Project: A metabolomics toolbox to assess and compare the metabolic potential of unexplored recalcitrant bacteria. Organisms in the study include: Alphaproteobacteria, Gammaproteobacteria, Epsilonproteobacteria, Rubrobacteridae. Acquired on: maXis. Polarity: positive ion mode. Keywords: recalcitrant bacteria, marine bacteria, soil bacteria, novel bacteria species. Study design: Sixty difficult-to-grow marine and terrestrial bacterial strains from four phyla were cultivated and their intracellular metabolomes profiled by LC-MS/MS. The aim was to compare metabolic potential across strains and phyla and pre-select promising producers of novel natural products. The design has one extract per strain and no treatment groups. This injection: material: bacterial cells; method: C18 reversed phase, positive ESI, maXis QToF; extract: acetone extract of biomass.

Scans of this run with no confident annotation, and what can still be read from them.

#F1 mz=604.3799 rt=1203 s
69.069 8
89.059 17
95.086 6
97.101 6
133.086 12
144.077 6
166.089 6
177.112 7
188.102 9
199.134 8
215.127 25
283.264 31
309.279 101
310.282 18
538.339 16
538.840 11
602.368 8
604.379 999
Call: By mass alone: 144.077 C5H10N3O2+, 133.086 C6H13O3+, 97.101 C7H13+, 95.086 C7H11+, 89.059 C4H9O2+, 69.069 C5H9+. No formula scored well. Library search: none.

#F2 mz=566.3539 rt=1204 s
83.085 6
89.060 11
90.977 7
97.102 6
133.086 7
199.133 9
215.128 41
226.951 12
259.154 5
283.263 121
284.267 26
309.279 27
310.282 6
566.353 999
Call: By mass alone: 133.086 C6H13O3+, 89.060 C4H9O2+. No formula scored well. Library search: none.

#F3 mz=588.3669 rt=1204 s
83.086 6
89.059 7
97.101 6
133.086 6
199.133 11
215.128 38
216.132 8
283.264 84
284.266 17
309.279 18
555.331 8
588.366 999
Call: By mass alone: 133.086 C6H13O3+, 97.101 C7H13+, 89.059 C4H9O2+, 83.086 C6H11+. No formula scored well. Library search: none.

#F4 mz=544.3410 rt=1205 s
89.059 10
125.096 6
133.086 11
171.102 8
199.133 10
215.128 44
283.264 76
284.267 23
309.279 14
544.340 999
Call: By mass alone: 171.102 C9H15O3+, 133.086 C6H13O3+, 89.059 C4H9O2+. Formula candidates: C28H51NO7P+ (score 0.38, explains 88%). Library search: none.

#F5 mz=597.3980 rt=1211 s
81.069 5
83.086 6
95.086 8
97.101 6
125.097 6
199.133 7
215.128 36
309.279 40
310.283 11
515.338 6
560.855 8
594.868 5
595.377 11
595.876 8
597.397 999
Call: By mass alone: 97.101 C7H13+, 95.086 C7H11+, 83.086 C6H11+, 81.069 C6H9+. Formula candidates: C33H57O9+ (score 0.17, explains 62%). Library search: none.

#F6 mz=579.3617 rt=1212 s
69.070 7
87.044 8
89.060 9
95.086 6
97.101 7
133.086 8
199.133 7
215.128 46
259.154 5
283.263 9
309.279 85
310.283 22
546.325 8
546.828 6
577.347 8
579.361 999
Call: By mass alone: 133.086 C6H13O3+, 97.101 C7H13+, 95.086 C7H11+, 89.060 C4H9O2+, 87.044 C4H7O2+, 69.070 C5H9+. No formula scored well. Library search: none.

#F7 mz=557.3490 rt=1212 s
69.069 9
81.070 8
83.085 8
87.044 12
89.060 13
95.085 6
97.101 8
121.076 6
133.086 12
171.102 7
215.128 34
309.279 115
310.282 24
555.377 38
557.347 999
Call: By mass alone: 171.102 C9H15O3+, 133.086 C6H13O3+, 121.076 C7H9N2+, 97.101 C7H13+, 95.085 C7H11+, 89.060 C4H9O2+, 87.044 C4H7O2+, 83.085 C6H11+, 81.070 C6H9+, 69.069 C5H9+. No formula scored well. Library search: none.

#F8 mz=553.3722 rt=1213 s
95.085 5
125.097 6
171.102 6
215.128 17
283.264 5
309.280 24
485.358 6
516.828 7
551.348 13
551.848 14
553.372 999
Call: By mass alone: 171.102 C9H15O3+, 125.097 C8H13O+, 95.085 C7H11+. No formula scored well. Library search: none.

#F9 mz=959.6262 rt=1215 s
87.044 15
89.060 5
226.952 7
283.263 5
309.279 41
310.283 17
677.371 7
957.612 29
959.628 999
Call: By mass alone: 89.060 C4H9O2+, 87.044 C4H7O2+. No formula scored well. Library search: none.

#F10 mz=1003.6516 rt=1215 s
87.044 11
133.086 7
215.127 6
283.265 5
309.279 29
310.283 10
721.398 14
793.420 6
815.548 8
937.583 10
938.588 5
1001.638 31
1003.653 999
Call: By mass alone: 133.086 C6H13O3+, 87.044 C4H7O2+. No formula scored well. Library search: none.

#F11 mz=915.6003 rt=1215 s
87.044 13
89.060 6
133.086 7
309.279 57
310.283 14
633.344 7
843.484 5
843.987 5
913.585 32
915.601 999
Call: By mass alone: 133.086 C6H13O3+, 89.060 C4H9O2+, 87.044 C4H7O2+. No formula scored well. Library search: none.

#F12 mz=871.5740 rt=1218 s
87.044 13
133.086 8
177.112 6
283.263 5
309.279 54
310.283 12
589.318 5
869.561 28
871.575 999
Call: By mass alone: 133.086 C6H13O3+, 87.044 C4H7O2+. No formula scored well. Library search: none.

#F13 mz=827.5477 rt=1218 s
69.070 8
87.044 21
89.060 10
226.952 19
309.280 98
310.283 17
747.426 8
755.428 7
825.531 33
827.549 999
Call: By mass alone: 89.060 C4H9O2+, 87.044 C4H7O2+, 69.070 C5H9+. No formula scored well. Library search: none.

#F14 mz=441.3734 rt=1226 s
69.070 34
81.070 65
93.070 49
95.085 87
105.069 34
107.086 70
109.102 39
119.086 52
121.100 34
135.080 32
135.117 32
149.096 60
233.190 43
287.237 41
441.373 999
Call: The ion is C30H49O2+. This scan alone may not settle the call. Confidence 0.97.
Structure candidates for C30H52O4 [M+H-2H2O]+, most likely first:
  Protopanaxatriol, CC(C)=CCCC(C)(O)C1CCC2(C)C1C(O)CC1C3(C)CCC(O)C(C)(C)C3C(O)CC12C: 12%
  something else: 88%
Peak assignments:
  m/z 69.070 C5H9+
  m/z 81.070 C6H9+
  m/z 93.070 C7H9+
  m/z 95.085 C7H11+
  m/z 105.069 C8H9+
  m/z 107.086 C8H11+
  m/z 109.102 C8H13+
  m/z 119.086 C9H11+
  m/z 121.100 C9H13+
  m/z 135.080 C9H11O+
  m/z 135.117 C10H15+
  m/z 149.096 C10H13O+
  m/z 233.190 C16H25O+
  m/z 287.237 C20H31O+
  m/z 441.373 C30H49O2+ (precursor)

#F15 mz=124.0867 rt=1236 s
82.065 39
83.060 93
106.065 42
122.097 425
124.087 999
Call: Best ion formula, uncertain: C6H10N3+. This scan alone may not settle the call.

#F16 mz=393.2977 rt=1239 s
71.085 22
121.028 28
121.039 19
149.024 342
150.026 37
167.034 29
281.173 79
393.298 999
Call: Likely formula C22H42O4 ([M+Na]+, ion C22H42NaO4+).

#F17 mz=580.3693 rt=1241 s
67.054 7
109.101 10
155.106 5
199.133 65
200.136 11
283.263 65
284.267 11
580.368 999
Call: Formula candidates: C28H54NO11+ (score 0.75, explains 79%). If C28H54NO11+: assigned ions: 283.263 C18H35O2+, 199.133 C11H19O3+, 155.106 C9H15O2+, 109.101 C8H13+, 67.054 C5H7+. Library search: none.

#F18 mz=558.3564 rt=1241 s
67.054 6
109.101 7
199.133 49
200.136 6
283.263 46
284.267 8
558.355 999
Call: By mass alone: 109.101 C8H13+, 67.054 C5H7+. No formula scored well. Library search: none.

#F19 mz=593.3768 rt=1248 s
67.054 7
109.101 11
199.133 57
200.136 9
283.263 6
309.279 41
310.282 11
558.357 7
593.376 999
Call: By mass alone: 109.101 C8H13+, 67.054 C5H7+. No formula scored well. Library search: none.
